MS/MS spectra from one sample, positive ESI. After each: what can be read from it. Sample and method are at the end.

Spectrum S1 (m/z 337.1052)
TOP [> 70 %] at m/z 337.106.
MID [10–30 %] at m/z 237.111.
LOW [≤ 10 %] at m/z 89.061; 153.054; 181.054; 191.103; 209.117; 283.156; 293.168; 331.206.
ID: Best ion formula, uncertain: C18H18NaO5+. It comes off at 318 s.

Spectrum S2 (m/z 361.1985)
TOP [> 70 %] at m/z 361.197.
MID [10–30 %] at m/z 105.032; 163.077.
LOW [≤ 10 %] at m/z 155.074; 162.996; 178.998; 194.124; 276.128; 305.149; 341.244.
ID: Best ion formula, uncertain: C19H30NaO5+. It comes off at 318 s.

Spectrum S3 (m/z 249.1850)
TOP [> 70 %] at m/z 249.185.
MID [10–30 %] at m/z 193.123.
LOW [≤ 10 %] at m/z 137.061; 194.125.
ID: Precursor loses C4H8 to 193.123. Likely 3',5'-Bis(tert-butyl)-4'-hydroxyacetophenone, CC(=O)c1cc(C(C)(C)C)c(O)c(C(C)(C)C)c1 (C16H24O2, [M+H]+). It comes off at 318 s.
Ranked candidates for C16H24O2 [M+H]+: 3',5'-Bis(tert-butyl)-4'-hydroxyacetophenone, CC(=O)c1cc(C(C)(C)C)c(O)c(C(C)(C)C)c1 (86%) | 1-(3,5-dibutyl-4-hydroxyphenyl)ethanone, CCCCc1cc(C(C)=O)cc(CCCC)c1O (4%) | none of these (10%)

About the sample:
Acquired on: maXis
This injection: run type: blank
Data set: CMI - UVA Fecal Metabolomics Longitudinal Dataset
